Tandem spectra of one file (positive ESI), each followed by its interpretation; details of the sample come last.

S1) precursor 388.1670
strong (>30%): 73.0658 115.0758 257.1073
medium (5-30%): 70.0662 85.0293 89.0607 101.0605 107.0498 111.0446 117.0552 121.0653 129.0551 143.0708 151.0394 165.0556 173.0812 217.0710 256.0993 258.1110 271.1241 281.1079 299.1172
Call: Best ion formula, uncertain: C20H23FN3O4+. (p = 0.55). RT = 341 s.
Assigned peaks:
  281.1079 C17H14FN2O+ (loss of C3H9NO3)
  257.1073 C18H13N2+ (loss of C2H10FNO4)
  173.0812 C8H13O4+
  151.0394 C8H7O3+
  129.0551 C6H9O3+
  121.0653 C8H9O+
  117.0552 C5H9O3+
  115.0758 C6H11O2+
  101.0605 C5H9O2+
  85.0293 C4H5O2+
  73.0658 C4H9O+
  70.0662 C4H8N+

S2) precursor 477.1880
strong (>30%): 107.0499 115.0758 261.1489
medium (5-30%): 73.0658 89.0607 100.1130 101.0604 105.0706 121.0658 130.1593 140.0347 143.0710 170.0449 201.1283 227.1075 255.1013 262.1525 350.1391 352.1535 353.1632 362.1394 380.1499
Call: Small ions: 140.0347 C6H6NO3+, 130.1593 C8H20N+, 121.0658 C8H9O+, 107.0499 C7H7O+, 105.0706 C8H9+, 101.0604 C5H9O2+, 100.1130 C6H14N+, 89.0607 C4H9O2+, 73.0658 C4H9O+. RT = 341 s

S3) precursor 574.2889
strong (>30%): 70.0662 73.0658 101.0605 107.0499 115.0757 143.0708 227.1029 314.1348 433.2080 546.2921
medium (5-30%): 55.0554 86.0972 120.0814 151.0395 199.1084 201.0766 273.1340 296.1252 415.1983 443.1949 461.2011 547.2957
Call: Likely formula C28H39N5O8 ([M+H]+, ion C28H40N5O8+). (p = 0.80). RT = 341 s.
Assigned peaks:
  546.2921 C27H40N5O7+ (loss of CO)
  443.1949 C22H27N4O6+ (loss of C6H13NO2)
  433.2080 C21H29N4O6+ (loss of C7H11NO2)
  415.1983 C21H27N4O5+ (loss of C7H13NO3)
  314.1348 C13H20N3O6+
  296.1252 C13H18N3O5+
  227.1029 C10H15N2O4+
  199.1084 C9H15N2O3+
  151.0395 C8H7O3+
  120.0814 C8H10N+
  115.0757 C6H11O2+
  107.0499 C7H7O+
  101.0605 C5H9O2+
  86.0972 C5H12N+
  73.0658 C4H9O+
  70.0662 C4H8N+
  55.0554 C4H7+
Candidates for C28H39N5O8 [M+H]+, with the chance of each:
  CCC(C)C1NC(=O)C(Cc2ccccc2)NC(=O)C(CO)NC(=O)C(CCC(=O)O)NC(=O)C2CCCN2C1=O (in silico): 0.14
  other: 0.86

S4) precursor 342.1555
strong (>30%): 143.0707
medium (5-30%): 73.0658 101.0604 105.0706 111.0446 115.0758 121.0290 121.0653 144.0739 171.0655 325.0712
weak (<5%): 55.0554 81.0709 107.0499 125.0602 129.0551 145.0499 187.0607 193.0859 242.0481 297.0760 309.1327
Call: Formula candidates: C16H24NO7+, score 0.57. Top candidate: [M+NH4]+ of C16H20O7. Under C16H24NO7+: fragment formulas: 171.0655 C8H11O4+, 145.0499 C6H9O4+, 121.0653 C8H9O+, 121.0290 C7H5O2+, 115.0758 C6H11O2+, 111.0446 C6H7O2+, 105.0706 C8H9+, 101.0604 C5H9O2+, 73.0658 C4H9O+. RT = 343 s

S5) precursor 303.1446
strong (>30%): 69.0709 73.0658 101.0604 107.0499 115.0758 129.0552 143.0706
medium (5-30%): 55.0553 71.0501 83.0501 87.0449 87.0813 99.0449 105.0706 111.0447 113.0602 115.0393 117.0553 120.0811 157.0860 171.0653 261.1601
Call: Formula candidates: C15H19N4O3+, score 0.54. Top candidate: [M+H]+ of C15H18N4O3. Under C15H19N4O3+: fragments: 157.0860 C8H13O3+, 129.0552 C6H9O3+, 120.0811 C8H10N+, 117.0553 C5H9O3+, 115.0758 C6H11O2+, 115.0393 C5H7O3+, 113.0602 C6H9O2+, 111.0447 C6H7O2+, 107.0499 C7H7O+, 105.0706 C8H9+, 101.0604 C5H9O2+, 99.0449 C5H7O2+, 87.0813 C5H11O+, 87.0449 C4H7O2+, 83.0501 C5H7O+, 73.0658 C4H9O+, 71.0501 C4H7O+, 69.0709 C5H9+, 55.0553 C4H7+. RT = 343 s

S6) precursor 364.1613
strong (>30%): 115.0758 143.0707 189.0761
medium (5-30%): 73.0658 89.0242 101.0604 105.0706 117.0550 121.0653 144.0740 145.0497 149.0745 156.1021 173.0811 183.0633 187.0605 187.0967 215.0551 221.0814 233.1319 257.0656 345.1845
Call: Small ions: 117.0550 C5H9O3+, 105.0706 C8H9+, 101.0604 C5H9O2+, 89.0242 C3H5O3+, 73.0658 C4H9O+. RT = 343 s

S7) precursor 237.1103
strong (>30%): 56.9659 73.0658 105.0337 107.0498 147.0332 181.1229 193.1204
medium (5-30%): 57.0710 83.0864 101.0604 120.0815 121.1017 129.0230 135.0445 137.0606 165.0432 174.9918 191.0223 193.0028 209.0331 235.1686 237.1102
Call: Losses from the precursor: CO2 to 193.1204. Small ions: 121.1017 C9H13+, 120.0815 C8H10N+, 101.0604 C5H9O2+, 83.0864 C6H11+, 73.0658 C4H9O+, 57.0710 C4H9+. RT = 344 s

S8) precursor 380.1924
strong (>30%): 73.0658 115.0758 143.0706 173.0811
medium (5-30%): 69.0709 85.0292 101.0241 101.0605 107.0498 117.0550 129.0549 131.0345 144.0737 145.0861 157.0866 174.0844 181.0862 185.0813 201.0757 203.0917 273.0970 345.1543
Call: Likely formula C16H26O9 ([M+NH4]+, ion C16H30NO9+). (p = 0.90). RT = 345 s.
Assigned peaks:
  345.1543 C16H25O8+ (loss of H2O + NH3)
  203.0917 C9H15O5+ (loss of C7H15NO4)
  201.0757 C9H13O5+ (loss of C7H17NO4)
  185.0813 C9H13O4+ (loss of C7H17NO5)
  181.0862 C10H13O3+ (loss of C6H17NO6)
  173.0811 C8H13O4+
  157.0866 C8H13O3+
  145.0861 C7H13O3+
  131.0345 C5H7O4+
  129.0549 C6H9O3+
  117.0550 C5H9O3+
  115.0758 C6H11O2+
  107.0498 C7H7O+
  101.0605 C5H9O2+
  101.0241 C4H5O3+
  85.0292 C4H5O2+
  73.0658 C4H9O+
  69.0709 C5H9+

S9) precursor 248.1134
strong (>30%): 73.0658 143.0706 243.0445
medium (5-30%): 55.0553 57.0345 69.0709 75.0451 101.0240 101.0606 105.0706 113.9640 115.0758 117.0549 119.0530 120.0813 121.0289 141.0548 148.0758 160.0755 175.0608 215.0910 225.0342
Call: Best ion formula, uncertain: C10H18NO6+. (p = 0.82). RT = 345 s.
Assigned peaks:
  175.0608 C7H11O5+ (loss of C3H7NO)
  148.0758 C9H10NO+ (loss of CH8O5)
  141.0548 C7H9O3+ (loss of C3H9NO3)
  121.0289 C7H5O2+ (loss of C3H13NO4)
  120.0813 C8H10N+ (loss of C2H8O6)
  117.0549 C5H9O3+ (loss of C5H9NO3)
  115.0758 C6H11O2+ (loss of C4H7NO4)
  105.0706 C8H9+ (loss of C2H9NO6)
  101.0606 C5H9O2+ (loss of C5H9NO4)
  101.0240 C4H5O3+ (loss of C6H13NO3)
  75.0451 C3H7O2+ (loss of C7H11NO4)
  73.0658 C4H9O+ (loss of C6H9NO5)
  69.0709 C5H9+ (loss of C5H9NO6)
  57.0345 C3H5O+ (loss of C7H13NO5)
  55.0553 C4H7+ (loss of C6H11NO6)

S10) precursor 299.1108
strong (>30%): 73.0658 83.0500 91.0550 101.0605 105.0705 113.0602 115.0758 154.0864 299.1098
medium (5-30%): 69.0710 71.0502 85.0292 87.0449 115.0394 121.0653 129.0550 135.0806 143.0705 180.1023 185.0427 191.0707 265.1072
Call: Small ions: 115.0394 C5H7O3+, 105.0705 C8H9+, 101.0605 C5H9O2+, 91.0550 C7H7+, 87.0449 C4H7O2+, 85.0292 C4H5O2+, 83.0500 C5H7O+, 73.0658 C4H9O+, 71.0502 C4H7O+, 69.0710 C5H9+. Possible markers: 91.0550 (benzyl or tropylium). RT = 345 s

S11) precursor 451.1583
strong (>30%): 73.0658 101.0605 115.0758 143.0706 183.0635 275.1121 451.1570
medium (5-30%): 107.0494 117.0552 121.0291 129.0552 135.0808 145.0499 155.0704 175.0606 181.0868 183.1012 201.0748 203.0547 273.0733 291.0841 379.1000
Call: Formula candidates: C20H28NaO10+, score 0.11. Small ions: 117.0552 C5H9O3+, 101.0605 C5H9O2+, 73.0658 C4H9O+. RT = 345 s

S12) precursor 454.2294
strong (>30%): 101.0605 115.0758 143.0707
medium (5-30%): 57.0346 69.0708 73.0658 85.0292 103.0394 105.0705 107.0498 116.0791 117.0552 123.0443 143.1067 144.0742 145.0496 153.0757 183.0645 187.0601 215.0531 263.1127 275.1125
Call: Best ion formula, uncertain: C19H36NO11+. (p = 0.56). RT = 346 s.
Assigned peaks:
  275.1125 C12H19O7+ (loss of C7H17NO4)
  263.1127 C11H19O7+ (loss of C8H17NO4)
  187.0601 C8H11O5+
  153.0757 C5H13O5+
  145.0496 C6H9O4+
  143.1067 C8H15O2+
  123.0443 C7H7O2+
  117.0552 C5H9O3+
  115.0758 C6H11O2+
  107.0498 C7H7O+
  105.0705 C8H9+
  103.0394 C4H7O3+
  101.0605 C5H9O2+
  85.0292 C4H5O2+
  73.0658 C4H9O+
  69.0708 C5H9+
  57.0346 C3H5O+

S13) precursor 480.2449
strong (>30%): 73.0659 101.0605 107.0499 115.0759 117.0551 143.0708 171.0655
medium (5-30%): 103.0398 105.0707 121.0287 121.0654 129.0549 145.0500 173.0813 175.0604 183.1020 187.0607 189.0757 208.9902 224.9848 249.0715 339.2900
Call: Formula candidates: C21H38NO11+, score 0.57. Under C21H38NO11+: peaks explained: 189.0757 C8H13O5+, 187.0607 C8H11O5+, 183.1020 C10H15O3+, 175.0604 C7H11O5+, 173.0813 C8H13O4+, 171.0655 C8H11O4+, 145.0500 C6H9O4+, 129.0549 C6H9O3+, 121.0654 C8H9O+, 121.0287 C7H5O2+, 117.0551 C5H9O3+, 115.0759 C6H11O2+, 107.0499 C7H7O+, 105.0707 C8H9+, 103.0398 C4H7O3+, 101.0605 C5H9O2+, 73.0659 C4H9O+. RT = 346 s

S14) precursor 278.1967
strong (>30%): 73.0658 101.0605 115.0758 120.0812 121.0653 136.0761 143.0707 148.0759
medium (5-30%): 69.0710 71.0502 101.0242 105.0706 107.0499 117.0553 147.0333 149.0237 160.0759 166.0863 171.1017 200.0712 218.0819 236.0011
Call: Best ion formula, uncertain: C13H28NO5+. This spectrum alone may not be enough to confirm it. (p = 0.55). RT = 346 s.
Assigned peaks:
  121.0653 C8H9O+ (loss of C5H19NO4)
  117.0553 C5H9O3+ (loss of C8H19NO2)
  115.0758 C6H11O2+ (loss of C7H17NO3)
  107.0499 C7H7O+ (loss of C6H21NO4)
  105.0706 C8H9+ (loss of C5H19NO5)
  101.0605 C5H9O2+ (loss of C8H19NO3)
  101.0242 C4H5O3+ (loss of C9H23NO2)
  73.0658 C4H9O+
  71.0502 C4H7O+
  69.0710 C5H9+

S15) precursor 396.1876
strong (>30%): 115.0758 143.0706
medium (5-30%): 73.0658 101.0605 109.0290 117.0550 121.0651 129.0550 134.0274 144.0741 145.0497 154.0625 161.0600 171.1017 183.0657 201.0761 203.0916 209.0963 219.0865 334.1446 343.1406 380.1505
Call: Best ion formula, uncertain: C16H30NO10+. (p = 0.66). RT = 346 s.
Assigned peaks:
  343.1406 C16H23O8+ (loss of 2 H2O + NH3)
  219.0865 C9H15O6+ (loss of C7H15NO4)
  209.0963 C15H13O+ (loss of CH17NO9)
  203.0916 C9H15O5+ (loss of C7H15NO5)
  201.0761 C9H13O5+ (loss of C7H17NO5)
  183.0657 C9H11O4+
  171.1017 C9H15O3+
  161.0600 C10H9O2+
  154.0625 C8H10O3+•
  145.0497 C6H9O4+
  129.0550 C6H9O3+
  121.0651 C8H9O+
  117.0550 C5H9O3+
  115.0758 C6H11O2+
  109.0290 C6H5O2+
  101.0605 C5H9O2+
  73.0658 C4H9O+

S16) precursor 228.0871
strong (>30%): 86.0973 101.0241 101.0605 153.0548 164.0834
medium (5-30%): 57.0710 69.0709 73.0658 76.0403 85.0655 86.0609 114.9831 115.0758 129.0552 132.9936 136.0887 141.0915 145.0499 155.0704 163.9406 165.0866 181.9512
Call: Best ion formula, uncertain: C10H14NO5+. This ion alone may not settle the call. (p = 0.58). RT = 346 s.
Assigned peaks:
  155.0704 C8H11O3+ (loss of C2H3NO2)
  153.0548 C8H9O3+ (loss of C2H5NO2)
  145.0499 C6H9O4+ (loss of C4H5NO)
  141.0915 C8H13O2+ (loss of C2HNO3)
  136.0887 C9H12O+•
  129.0552 C6H9O3+ (loss of C4H5NO2)
  115.0758 C6H11O2+ (loss of C4H3NO3)
  101.0605 C5H9O2+ (loss of C5H5NO3)
  101.0241 C4H5O3+ (loss of C6H9NO2)
  86.0609 C4H8NO+ (loss of C6H6O4)
  85.0655 C5H9O+ (loss of C5H5NO4)
  76.0403 C2H6NO2+ (loss of C8H8O3)
  73.0658 C4H9O+ (loss of C6H5NO4)
  69.0709 C5H9+ (loss of C5H5NO5)
  57.0710 C4H9+ (loss of C6H5NO5)

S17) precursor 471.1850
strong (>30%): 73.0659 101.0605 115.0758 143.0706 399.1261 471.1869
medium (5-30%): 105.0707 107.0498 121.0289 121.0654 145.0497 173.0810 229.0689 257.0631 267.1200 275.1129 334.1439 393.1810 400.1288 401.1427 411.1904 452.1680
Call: Small ions: 107.0498 C7H7O+, 105.0707 C8H9+, 101.0605 C5H9O2+, 73.0659 C4H9O+. RT = 347 s

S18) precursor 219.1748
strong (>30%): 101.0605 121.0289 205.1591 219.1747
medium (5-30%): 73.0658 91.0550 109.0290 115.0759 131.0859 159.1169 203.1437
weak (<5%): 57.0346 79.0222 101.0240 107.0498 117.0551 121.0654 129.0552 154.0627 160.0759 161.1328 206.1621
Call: Best ion formula, uncertain: C15H23O+. This scan alone may not settle the call. RT = 347 s

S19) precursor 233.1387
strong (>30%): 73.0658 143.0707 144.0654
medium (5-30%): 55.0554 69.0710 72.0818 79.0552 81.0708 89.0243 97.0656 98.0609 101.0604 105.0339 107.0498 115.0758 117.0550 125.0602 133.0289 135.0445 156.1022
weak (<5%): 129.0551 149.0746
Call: Best ion formula, uncertain: C11H21O5+. This spectrum alone may not be enough to confirm it. (p = 0.67). RT = 347 s.
Assigned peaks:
  135.0445 C8H7O2+ (loss of C3H14O3)
  129.0551 C6H9O3+ (loss of C5H12O2)
  125.0602 C7H9O2+ (loss of C4H12O3)
  117.0550 C5H9O3+ (loss of C6H12O2)
  115.0758 C6H11O2+ (loss of C5H10O3)
  107.0498 C7H7O+ (loss of C4H14O4)
  105.0339 C7H5O+ (loss of C4H16O4)
  101.0604 C5H9O2+ (loss of C6H12O3)
  97.0656 C6H9O+ (loss of C5H12O4)
  89.0243 C3H5O3+ (loss of C8H16O2)
  81.0708 C6H9+ (loss of C5H12O5)
  79.0552 C6H7+ (loss of C5H14O5)
  73.0658 C4H9O+ (loss of C7H12O4)
  69.0710 C5H9+ (loss of C6H12O5)
  55.0554 C4H7+ (loss of C7H14O5)

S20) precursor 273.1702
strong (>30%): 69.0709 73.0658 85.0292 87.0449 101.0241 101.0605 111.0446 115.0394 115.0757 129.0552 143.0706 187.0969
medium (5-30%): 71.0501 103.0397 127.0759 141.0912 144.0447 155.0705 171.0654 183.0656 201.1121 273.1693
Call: Formula candidates: C14H25O5+, score 0.82. Top candidate: [M+H]+ of C14H24O5. Under C14H25O5+: fragments: 201.1121 C10H17O4+, 187.0969 C9H15O4+, 171.0654 C8H11O4+, 155.0705 C8H11O3+, 141.0912 C8H13O2+, 129.0552 C6H9O3+, 127.0759 C7H11O2+, 115.0757 C6H11O2+, 115.0394 C5H7O3+, 111.0446 C6H7O2+, 103.0397 C4H7O3+, 101.0605 C5H9O2+, 101.0241 C4H5O3+, 87.0449 C4H7O2+, 85.0292 C4H5O2+, 73.0658 C4H9O+, 71.0501 C4H7O+, 69.0709 C5H9+. RT = 347 s

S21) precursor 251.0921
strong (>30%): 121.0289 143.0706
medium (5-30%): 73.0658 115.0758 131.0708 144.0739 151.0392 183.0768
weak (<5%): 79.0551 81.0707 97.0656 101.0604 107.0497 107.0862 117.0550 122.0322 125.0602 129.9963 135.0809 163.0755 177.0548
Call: Best ion formula, uncertain: C13H15O5+. (p = 0.68). RT = 348 s.
Assigned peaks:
  177.0548 C10H9O3+ (loss of C3H6O2)
  151.0392 C8H7O3+ (loss of C5H8O2)
  131.0708 C6H11O3+ (loss of C7H4O2)
  121.0289 C7H5O2+ (loss of C6H10O3)
  115.0758 C6H11O2+ (loss of C7H4O3)
  73.0658 C4H9O+ (loss of C9H6O4)

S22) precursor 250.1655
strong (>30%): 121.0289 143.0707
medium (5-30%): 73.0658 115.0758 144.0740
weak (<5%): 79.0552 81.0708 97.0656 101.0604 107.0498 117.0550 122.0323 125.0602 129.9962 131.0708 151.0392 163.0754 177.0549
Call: Best ion formula, uncertain: C11H24NO5+. Much of the strong signal is not assigned to this ion. RT = 348 s

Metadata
Organism or sample type: Fusarium fujikuroi
Mass spectrometer: Q Exactive
Material: culture extract
Medium: high-nitrogen ICI medium (60 mM NH4NO3)
Treatment: conditioned medium of R. solanacearum ΔrmyA mutant (no ralsolamycin)
Project: Fusarium
Tags: Co-Culture 10% ICI 100% ICI
MassIVE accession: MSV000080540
